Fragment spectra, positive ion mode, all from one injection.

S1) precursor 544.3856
strong (>30%): 225.0760 [C11H13O5+]
medium (5-30%): 57.0704 [C4H9+] 71.0859 [C5H11+] 133.0650 [C9H9O+] 161.0599 [C10H9O2+] 179.0704 [C10H11O3+] 189.0547 [C11H9O3+] 207.0654 [C11H11O4+] 226.0793 243.0867 [C11H15O6+]
ID: Likely formula C29H50O8 ([M+NH4]+, ion C29H54NO8+). This scan alone may not settle the call. tR 6.8 min.

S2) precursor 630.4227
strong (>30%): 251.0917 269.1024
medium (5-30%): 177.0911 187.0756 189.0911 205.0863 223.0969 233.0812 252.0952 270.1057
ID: Unknown. tR 6.8 min.

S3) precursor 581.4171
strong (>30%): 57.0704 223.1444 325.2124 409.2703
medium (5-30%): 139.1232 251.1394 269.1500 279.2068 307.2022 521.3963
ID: Mass differences fit C2H4O2 to 521.3963. Formula candidates: C32H57N2O7+ (score 0.78, explains 92%). Under C32H57N2O7+: peaks explained: 521.3963 C30H53N2O5+, 409.2703 C22H37N2O5+, 325.2124 C17H29N2O4+, 307.2022 C17H27N2O3+, 279.2068 C16H27N2O2+, 269.1500 C13H21N2O4+, 251.1394 C13H19N2O3+, 223.1444 C12H19N2O2+, 139.1232 C8H15N2+, 57.0704 C4H9+. tR 6.8 min.

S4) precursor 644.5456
strong (>30%): 57.0704 [C4H9+] 71.0859 [C5H11+] 81.0701 [C6H9+] 83.0858 [C6H11+] 85.1014 [C6H13+] 95.0857 [C7H11+] 109.1013 [C8H13+] 383.3160 [C23H43O4+] 411.3475 [C25H47O4+] 439.3785 [C27H51O4+]
ID: Ion formula probably C37H74NO7+. tR 6.8 min.

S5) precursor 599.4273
strong (>30%): 57.0704 [C4H9+] 71.0859 [C5H11+] 81.0702 [C6H9+] 85.1014 [C6H13+] 95.0857 [C7H11+] 109.1014 [C8H13+] 155.1432 [C10H19O+] 299.2219 [C17H31O4+] 383.3161 [C23H43O4+] 411.3475 [C25H47O4+]
ID: Ion formula probably C32H59N2O8+. This ion alone may not settle the call. tR 6.9 min.

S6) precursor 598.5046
strong (>30%): 57.0705 [C4H9+] 71.0859 [C5H11+] 81.0702 [C6H9+] 95.0856 [C7H11+] 155.1433 [C10H19O+] 299.2220 [C17H31O4+] 381.3002 [C23H41O4+] 383.3162 [C23H43O4+] 409.3318 [C25H45O4+] 411.3475 [C25H47O4+]
ID: Ion formula probably C35H68NO6+. tR 6.9 min.

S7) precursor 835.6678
strong (>30%): 86.0966 [C5H12N+] 184.0736
medium (5-30%): 81.0701 [C6H9+] 95.0856 [C7H11+] 146.9820 [C2H5NaO4P+] 185.0770
weak (<5%): 67.0547 [C5H7+] 93.0701 109.1013 [C8H13+] 124.9999
ID: Ion formula probably C47H93N2NaO6P+. tR 6.9 min.

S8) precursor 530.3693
strong (>30%): 163.0755 [C10H11O2+] 181.0497 [C9H9O4+] 207.0654 [C11H11O4+] 209.0810 [C11H13O4+] 235.0603 [C12H11O5+] 253.0709 [C12H13O6+]
medium (5-30%): 161.0599 [C10H9O2+] 179.0704 [C10H11O3+] 213.0759 [C10H13O5+] 309.1335
ID: Likely formula C28H48O8 ([M+NH4]+, ion C28H52NO8+). tR 6.9 min.

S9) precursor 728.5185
strong (>30%): 86.0966 [C5H12N+] 146.9820 [C2H5NaO4P+] 184.0736
medium (5-30%): 57.0704 [C4H9+] 81.0701 [C6H9+] 95.0857 [C7H11+] 284.1286 286.1450 [C17H20NO3+] 302.1392 330.1342
ID: Ion formula probably C38H76NNaO8P+. tR 6.9 min.

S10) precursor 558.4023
strong (>30%): 197.0810 [C10H13O4+]
medium (5-30%): 57.0704 [C4H9+] 71.0859 [C5H11+] 133.0650 [C9H9O+] 151.0756 [C9H11O2+] 179.0705 [C10H11O3+] 198.0843 239.0917 [C12H15O5+] 257.1023 [C12H17O6+]
weak (<5%): 180.0737
ID: Likely formula C30H52O8 ([M+NH4]+, ion C30H56NO8+). tR 6.9 min.

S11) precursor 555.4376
strong (>30%): 236.1285 [C13H18NO3+] 254.1390 [C13H20NO4+]
medium (5-30%): 71.0859 [C5H11+] 163.1120 [C11H15O+] 181.0497 [C9H9O4+] 181.1225 [C11H17O2+] 190.1228 [C12H16NO+] 208.1335 [C12H18NO2+] 237.1318 255.1425
ID: Ion formula probably C31H59N2O6+. tR 6.9 min.

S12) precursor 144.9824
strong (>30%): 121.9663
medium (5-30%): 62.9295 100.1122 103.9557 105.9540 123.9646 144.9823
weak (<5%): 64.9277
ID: Reads as inorganic or metal-containing ion. tR 7.0 min.

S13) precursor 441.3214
strong (>30%): 109.0650 [C7H9O+] 181.0497 [C9H9O4+]
medium (5-30%): 57.0704 [C4H9+] 71.0859 [C5H11+] 81.0702 [C6H9+] 137.0599 [C8H9O2+] 153.0548 [C8H9O3+] 182.0533 199.0604 [C9H11O5+] 255.1232 [C13H19O5+]
ID: Ion formula probably C25H45O6+. tR 7.0 min.
Possible structures for C25H44O6 [M+H]+ (probability): 3,4-bis(2-ethylhexoxycarbonyl)cyclohexane-1-carboxylic acid, CCCCC(CC)COC(=O)C1CCC(C(=O)O)CC1C(=O)OCC(CC)CCCC, p=9%; 3,5-bis(2-ethylhexoxycarbonyl)cyclohexane-1-carboxylic acid, CCCCC(CC)COC(=O)C1CC(C(=O)O)CC(C(=O)OCC(CC)CCCC)C1, p=5%; 2,5-bis(2-ethylhexoxycarbonyl)cyclohexane-1-carboxylic acid, CCCCC(CC)COC(=O)C1CCC(C(=O)OCC(CC)CCCC)C(C(=O)O)C1, p=5%; CC(C)CCCCCOC(=O)C1CCC(C(=O)O)CC1C(=O)OCCCCCC(C)C, p=4%; 3,4-bis(octoxycarbonyl)cyclohexane-1-carboxylic acid, CCCCCCCCOC(=O)C1CCC(C(=O)O)CC1C(=O)OCCCCCCCC, p=3%; other, p=74%

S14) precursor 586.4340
strong (>30%): 163.0756 [C10H11O2+] 181.0498 [C9H9O4+] 207.0654 [C11H11O4+] 209.0813 [C11H13O4+] 235.0605 [C12H11O5+] 253.0710 [C12H13O6+]
medium (5-30%): 57.0704 [C4H9+] 71.0859 [C5H11+] 153.0549 [C8H9O3+] 181.0861 [C10H13O3+]
ID: Likely formula C32H56O8 ([M+NH4]+, ion C32H60NO8+). tR 7.0 min.

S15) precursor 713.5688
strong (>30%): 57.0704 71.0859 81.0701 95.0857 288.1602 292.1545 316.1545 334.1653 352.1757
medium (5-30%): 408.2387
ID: Ion formula C43H78NaO6+; adduct and structure open. This scan alone may not settle the call. Some main peaks are unassigned, so the spectrum may be mixed. tR 7.0 min.

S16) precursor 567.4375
strong (>30%): 202.1228 [C13H16NO+] 248.1285 [C14H18NO3+] 266.1390 [C14H20NO4+]
medium (5-30%): 57.0705 [C4H9+] 174.1278 [C12H16N+] 175.1120 [C12H15O+] 220.1335 [C13H18NO2+] 230.1179 [C14H16NO2+] 249.1319 267.1425
ID: Ion formula probably C32H59N2O6+. tR 7.0 min.

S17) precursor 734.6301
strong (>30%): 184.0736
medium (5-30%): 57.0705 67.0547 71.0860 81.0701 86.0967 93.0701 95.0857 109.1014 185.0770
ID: Small ions: 109.1014 C8H13+, 95.0857 C7H11+, 93.0701 C7H9+, 86.0967 C5H12N+, 81.0701 C6H9+, 71.0860 C5H11+, 67.0547 C5H7+, 57.0705 C4H9+. tR 7.1 min.

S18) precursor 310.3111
strong (>30%): 310.3108 [C20H40NO+ precursor]
medium (5-30%): 72.0811 [C4H10N+]
weak (<5%): 57.0704 [C4H9+] 69.0703 [C5H9+] 95.0856 [C7H11+] 97.1013 [C7H13+] 109.1013 [C8H13+] 142.1230 [C8H16NO+] 156.0115 156.0773
ID: Likely formula C20H39NO ([M+H]+, ion C20H40NO+). tR 7.1 min.
Possible structures for C20H39NO [M+H]+ (probability): 1-Hexadecanoylpyrrolidine, CCCCCCCCCCCCCCCC(=O)N1CCCC1, p=32%; other, p=68%

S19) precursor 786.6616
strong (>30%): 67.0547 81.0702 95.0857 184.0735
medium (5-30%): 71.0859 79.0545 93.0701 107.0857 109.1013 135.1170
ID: Small ions: 135.1170 C10H15+, 109.1013 C8H13+, 107.0857 C8H11+, 95.0857 C7H11+, 93.0701 C7H9+, 81.0702 C6H9+, 79.0545 C6H7+, 71.0859 C5H11+, 67.0547 C5H7+. tR 7.1 min.

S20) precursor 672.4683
strong (>30%): 57.0705 [C4H9+] 71.0859 [C5H11+] 81.0701 [C6H9+] 95.0856 [C7H11+] 233.0812 [C13H13O4+] 279.0869 [C14H15O6+] 297.0974 [C14H17O7+]
medium (5-30%): 251.0924 [C13H15O5+] 261.0765 [C14H13O5+] 353.1598 [C18H25O7+]
ID: Ion formula probably C36H66NO10+. tR 7.2 min.

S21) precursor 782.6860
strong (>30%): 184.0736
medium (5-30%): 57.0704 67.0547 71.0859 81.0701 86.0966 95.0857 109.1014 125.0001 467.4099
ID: Small ions: 109.1014 C8H13+, 95.0857 C7H11+, 86.0966 C5H12N+, 81.0701 C6H9+, 71.0859 C5H11+, 67.0547 C5H7+, 57.0704 C4H9+. tR 7.2 min.

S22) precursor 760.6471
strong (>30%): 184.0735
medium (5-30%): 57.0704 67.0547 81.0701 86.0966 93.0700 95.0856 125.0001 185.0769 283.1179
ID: Small ions: 95.0856 C7H11+, 93.0700 C7H9+, 86.0966 C5H12N+, 81.0701 C6H9+, 67.0547 C5H7+, 57.0704 C4H9+. tR 7.3 min.

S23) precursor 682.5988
strong (>30%): 57.0704 [C4H9+] 67.0547 [C5H7+] 71.0859 [C5H11+] 81.0701 [C6H9+] 85.1014 [C6H13+] 95.0857 [C7H11+] 109.1014 [C8H13+] 135.1170 [C10H15+] 308.1496 383.3162 [C23H43O4+]
ID: Ion formula C41H80NO6+; adduct and structure open. Likely class: Glycerolipids. tR 7.3 min.

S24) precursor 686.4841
strong (>30%): 205.0862 [C12H13O3+] 251.0918 [C13H15O5+] 269.1023 [C13H17O6+] 325.1648 [C17H25O6+]
medium (5-30%): 187.0754 [C12H11O2+] 189.0911 [C12H13O2+] 223.0968 [C12H15O4+] 233.0811 [C13H13O4+] 252.0950 270.1057
ID: Likely formula C37H64O10 ([M+NH4]+, ion C37H68NO10+). tR 7.3 min.

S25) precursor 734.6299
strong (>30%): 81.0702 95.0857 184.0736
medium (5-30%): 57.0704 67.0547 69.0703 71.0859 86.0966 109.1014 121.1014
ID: Small ions: 121.1014 C9H13+, 109.1014 C8H13+, 95.0857 C7H11+, 86.0966 C5H12N+, 81.0702 C6H9+, 71.0859 C5H11+, 69.0703 C5H9+, 67.0547 C5H7+, 57.0704 C4H9+. tR 7.3 min.

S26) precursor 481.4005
strong (>30%): 194.1178 [C11H16NO2+] 222.1128 [C12H16NO3+]
medium (5-30%): 57.0704 [C4H9+] 71.0859 [C5H11+] 89.0599 133.0861 166.1229 [C10H16NO+] 176.1072 [C11H14NO+] 223.1161 240.1234 [C12H18NO4+]
ID: Likely formula C28H49NO4 ([M+NH4]+, ion C28H53N2O4+). tR 7.3 min.

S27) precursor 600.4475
strong (>30%): 225.0761 [C11H13O5+]
medium (5-30%): 133.0650 [C9H9O+] 151.0756 [C9H11O2+] 161.0600 [C10H9O2+] 179.0705 [C10H11O3+] 189.0549 [C11H9O3+] 197.0811 [C10H13O4+] 207.0655 [C11H11O4+] 226.0793 281.1389 [C15H21O5+]
ID: Likely formula C33H58O8 ([M+NH4]+, ion C33H62NO8+). Likely class: Carboxylic acids and derivatives. tR 7.3 min.

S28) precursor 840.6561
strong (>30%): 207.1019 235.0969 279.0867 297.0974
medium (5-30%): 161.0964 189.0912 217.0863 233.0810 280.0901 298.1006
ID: Unassigned. tR 7.4 min.

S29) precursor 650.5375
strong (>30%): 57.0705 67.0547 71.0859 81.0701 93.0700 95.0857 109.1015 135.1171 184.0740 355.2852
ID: Small ions: 135.1171 C10H15+, 109.1015 C8H13+, 95.0857 C7H11+, 93.0700 C7H9+, 81.0701 C6H9+, 71.0859 C5H11+, 67.0547 C5H7+, 57.0705 C4H9+. Formula candidates: C39H72NO6+ (score 0.45, explains 95%). tR 7.4 min.

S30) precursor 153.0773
strong (>30%): 85.0399 [C3H5N2O+ loss of C3H4N2] 110.0715 [C5H8N3+ loss of HNCO] 111.0667 [C4H7N4+ loss of C2H2O] 111.0919 112.0507 [C4H6N3O+ loss of C2H3N] 112.0871 136.0872
medium (5-30%): 72.0448 [C3H6NO+ loss of C3H3N3] 95.0605 [C5H7N2+ loss of CH2N2O] 111.0793
ID: Ion formula probably C6H9N4O+. tR 7.4 min.

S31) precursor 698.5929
strong (>30%): 57.0704 [C4H9+] 67.0547 [C5H7+] 71.0859 [C5H11+] 81.0701 [C6H9+] 83.0858 [C6H11+] 85.1014 [C6H13+] 95.0857 [C7H11+] 109.1015 [C8H13+] 411.3472 [C25H47O4+]
medium (5-30%): 383.3160 [C23H43O4+]
ID: Ion formula probably C41H80NO7+. tR 7.4 min.

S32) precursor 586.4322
strong (>30%): 211.0604 [C10H11O5+]
medium (5-30%): 57.0705 [C4H9+] 71.0859 [C5H11+] 121.0649 [C8H9O+] 137.0600 [C8H9O2+] 165.0549 [C9H9O3+] 183.0653 [C9H11O4+] 193.0498 [C10H9O4+] 212.0638 267.1230 [C14H19O5+]
ID: Ion formula probably C32H60NO8+. tR 7.4 min.

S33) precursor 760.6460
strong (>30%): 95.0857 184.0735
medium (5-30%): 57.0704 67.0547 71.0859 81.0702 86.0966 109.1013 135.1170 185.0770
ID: Small ions: 135.1170 C10H15+, 109.1013 C8H13+, 95.0857 C7H11+, 86.0966 C5H12N+, 81.0702 C6H9+, 71.0859 C5H11+, 67.0547 C5H7+, 57.0704 C4H9+. tR 7.4 min.

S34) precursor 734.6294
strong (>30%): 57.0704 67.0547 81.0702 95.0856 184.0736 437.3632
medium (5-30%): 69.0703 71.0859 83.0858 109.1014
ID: Small ions: 109.1014 C8H13+, 95.0856 C7H11+, 83.0858 C6H11+, 81.0702 C6H9+, 71.0859 C5H11+, 69.0703 C5H9+, 67.0547 C5H7+, 57.0704 C4H9+. tR 7.5 min.

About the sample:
Organism: Mus musculus
MS platform: Q Exactive
Method: C18 positive mode DDA Q Exactive
Dataset: Maternal Infant Mouse Antibiotics
